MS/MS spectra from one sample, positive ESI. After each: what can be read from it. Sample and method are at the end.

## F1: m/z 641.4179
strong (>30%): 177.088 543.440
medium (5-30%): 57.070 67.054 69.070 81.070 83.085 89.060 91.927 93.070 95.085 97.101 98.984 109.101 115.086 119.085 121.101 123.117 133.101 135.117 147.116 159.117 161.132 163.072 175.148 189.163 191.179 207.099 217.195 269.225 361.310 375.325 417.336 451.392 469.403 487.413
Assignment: A weak lead: PA 32:4, C35H61O8P, [M+H]+. Elutes at 10.0 min.
Fragment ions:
543.440: C35H59O4+ loss of H3PO4
487.413: C32H55O3+
469.403: C32H53O2+
417.336: C27H45O3+
375.325: C25H43O2+
361.310: C24H41O2+
269.225: C20H29+
217.195: C16H25+
191.179: C14H23+
189.163: C14H21+
175.148: C13H19+
161.132: C12H17+
159.117: C12H15+
147.116: C11H15+
135.117: C10H15+
133.101: C10H13+
123.117: C9H15+
121.101: C9H13+
119.085: C9H11+
109.101: C8H13+
98.984: H4O4P+
97.101: C7H13+
95.085: C7H11+
93.070: C7H9+
83.085: C6H11+
81.070: C6H9+
69.070: C5H9+
67.054: C5H7+
57.070: C4H9+

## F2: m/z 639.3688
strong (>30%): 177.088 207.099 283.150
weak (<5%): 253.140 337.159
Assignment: Tentative formulas, best first: C32H56NaO11+ 0.24. Elutes at 10.1 min.

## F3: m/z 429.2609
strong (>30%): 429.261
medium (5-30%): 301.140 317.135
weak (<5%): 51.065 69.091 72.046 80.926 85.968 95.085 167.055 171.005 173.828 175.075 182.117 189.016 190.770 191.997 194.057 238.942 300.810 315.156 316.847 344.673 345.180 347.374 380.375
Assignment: Ion formula probably C24H38NaO5+. Elutes at 10.1 min.

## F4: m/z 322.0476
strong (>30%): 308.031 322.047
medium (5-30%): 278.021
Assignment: Tentative formulas, best first: C14H13NO6P+ 0.09. Elutes at 10.1 min.

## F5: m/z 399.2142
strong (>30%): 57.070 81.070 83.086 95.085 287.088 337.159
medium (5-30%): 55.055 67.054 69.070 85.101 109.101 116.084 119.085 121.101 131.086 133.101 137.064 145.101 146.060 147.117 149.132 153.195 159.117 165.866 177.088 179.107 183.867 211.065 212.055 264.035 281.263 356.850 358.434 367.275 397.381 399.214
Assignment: Likely formula C22H32O5 ([M+Na]+, ion C22H32NaO5+). A better scan would help confirm this. Elutes at 10.2 min.
Fragment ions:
399.214: precursor
287.088: C14H16NaO5+
179.107: C11H15O2+
159.117: C12H15+
149.132: C11H17+
147.117: C11H15+
145.101: C11H13+
133.101: C10H13+
131.086: C10H11+
121.101: C9H13+
119.085: C9H11+
109.101: C8H13+
95.085: C7H11+
85.101: C6H13+
83.086: C6H11+
81.070: C6H9+
69.070: C5H9+
67.054: C5H7+
57.070: C4H9+
55.055: C4H7+

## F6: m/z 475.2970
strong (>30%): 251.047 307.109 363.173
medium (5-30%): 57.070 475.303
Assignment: Tentatively bis(2,4-ditert-butylphenyl) hydrogen phosphate, CC(C)(C)c1ccc(OP(=O)(O)Oc2ccc(C(C)(C)C)cc2C(C)(C)C)c(C(C)(C)C)c1 (C28H43O4P, [M+H]+). Class: Organic phosphoric acids and derivatives. Elutes at 10.3 min.
Ranked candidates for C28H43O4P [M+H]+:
0.58 bis(2,4-ditert-butylphenyl) hydrogen phosphate, CC(C)(C)c1ccc(OP(=O)(O)Oc2ccc(C(C)(C)C)cc2C(C)(C)C)c(C(C)(C)C)c1
0.42 something else
Fragment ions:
363.173: C20H28O4P+
307.109: C16H20O4P+
251.047: C12H12O4P+
57.070: C4H9+

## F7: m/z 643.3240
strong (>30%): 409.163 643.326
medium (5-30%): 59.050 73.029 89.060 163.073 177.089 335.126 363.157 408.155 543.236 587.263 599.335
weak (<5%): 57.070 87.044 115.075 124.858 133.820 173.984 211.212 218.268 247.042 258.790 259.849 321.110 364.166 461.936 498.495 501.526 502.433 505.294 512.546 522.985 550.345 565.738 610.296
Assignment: Precursor loses CO2 to 599.335, C4H8 to 587.263. Fragments with one fitting formula: 89.060 C4H9O2+, 87.044 C4H7O2+, 73.029 C3H5O2+, 59.050 C3H7O+, 57.070 C4H9+. Elutes at 10.3 min.

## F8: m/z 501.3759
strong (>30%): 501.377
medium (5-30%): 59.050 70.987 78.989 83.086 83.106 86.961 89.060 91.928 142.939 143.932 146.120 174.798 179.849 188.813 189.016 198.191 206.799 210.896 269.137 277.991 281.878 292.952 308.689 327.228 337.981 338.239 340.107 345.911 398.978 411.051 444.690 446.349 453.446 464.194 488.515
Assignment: Fragments with one fitting formula: 89.060 C4H9O2+, 83.086 C6H11+, 59.050 C3H7O+. Elutes at 10.4 min.

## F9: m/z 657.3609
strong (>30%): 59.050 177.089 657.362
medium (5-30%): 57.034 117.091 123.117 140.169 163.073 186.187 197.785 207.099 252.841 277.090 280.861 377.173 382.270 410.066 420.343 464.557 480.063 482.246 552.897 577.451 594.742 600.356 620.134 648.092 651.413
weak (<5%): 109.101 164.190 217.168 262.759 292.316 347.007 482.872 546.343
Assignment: Likely formula C35H54O10 ([M+Na]+, ion C35H54NaO10+). A better scan would help confirm this. Elutes at 10.4 min.
Fragment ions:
657.362: precursor
377.173: C22H26NaO4+
163.073: C8H12NaO2+
123.117: C9H15+
117.091: C6H13O2+
109.101: C8H13+
59.050: C3H7O+
57.034: C3H5O+

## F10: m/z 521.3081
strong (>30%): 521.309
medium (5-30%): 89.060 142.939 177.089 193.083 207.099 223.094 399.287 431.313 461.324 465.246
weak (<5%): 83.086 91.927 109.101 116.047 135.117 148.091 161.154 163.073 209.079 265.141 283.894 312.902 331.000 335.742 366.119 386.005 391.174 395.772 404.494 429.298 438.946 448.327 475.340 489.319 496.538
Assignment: Precursor loses C4H8 to 465.246. Fragments with one fitting formula: 161.154 C9H21O2+, 135.117 C10H15+, 109.101 C8H13+, 89.060 C4H9O2+, 83.086 C6H11+. Elutes at 10.5 min.

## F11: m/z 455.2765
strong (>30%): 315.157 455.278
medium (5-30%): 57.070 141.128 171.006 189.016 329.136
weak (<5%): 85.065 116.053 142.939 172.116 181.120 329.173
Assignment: Likely formula C26H40O5 ([M+Na]+, ion C26H40NaO5+). Class: Benzene and substituted derivatives. Elutes at 10.5 min.
Fragment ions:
455.278: precursor
329.136: C17H22NaO5+
189.016: C8H6NaO4+
181.120: C9H18NaO2+
141.128: C9H17O+
85.065: C5H9O+
57.070: C4H9+

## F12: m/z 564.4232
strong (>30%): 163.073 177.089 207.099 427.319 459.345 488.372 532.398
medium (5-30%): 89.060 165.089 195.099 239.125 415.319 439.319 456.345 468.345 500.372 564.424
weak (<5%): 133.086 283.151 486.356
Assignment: Precursor loses CH4O to 532.398. Fragments with one fitting formula: 89.060 C4H9O2+. Elutes at 10.6 min.

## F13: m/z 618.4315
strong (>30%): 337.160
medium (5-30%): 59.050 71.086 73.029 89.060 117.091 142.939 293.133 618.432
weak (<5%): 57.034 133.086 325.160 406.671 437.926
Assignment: Tentative formulas, best first: C36H60NO7+ 0.14. Fragments with one fitting formula: 89.060 C4H9O2+, 73.029 C3H5O2+, 71.086 C5H11+, 59.050 C3H7O+. Elutes at 10.6 min.

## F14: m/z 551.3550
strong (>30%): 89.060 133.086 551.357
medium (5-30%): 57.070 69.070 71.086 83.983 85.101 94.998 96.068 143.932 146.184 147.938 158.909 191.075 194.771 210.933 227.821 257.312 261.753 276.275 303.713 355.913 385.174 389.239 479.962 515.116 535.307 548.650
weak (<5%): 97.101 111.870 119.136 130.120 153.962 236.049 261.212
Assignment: Fragments with one fitting formula: 97.101 C7H13+, 89.060 C4H9O2+, 85.101 C6H13+, 71.086 C5H11+, 69.070 C5H9+, 57.070 C4H9+. Elutes at 10.6 min.

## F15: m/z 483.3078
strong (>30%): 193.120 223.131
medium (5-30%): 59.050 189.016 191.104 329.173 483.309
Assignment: Tentative formulas, best first: C28H44NaO5+ 0.11. Fragments with one fitting formula: 59.050 C3H7O+. Elutes at 10.7 min.

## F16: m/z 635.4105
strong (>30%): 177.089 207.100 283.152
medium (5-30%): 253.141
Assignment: Tentative formulas, best first: C34H60NaO9+ 0.17. Elutes at 10.8 min.

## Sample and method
Sample origin: Methanobacterium
Acquired on: Q-Exactive
Method: Q-Exactive, MS2 high resolution
Treatment: unlabelled
Project: Methanobacter - Natural Product screen
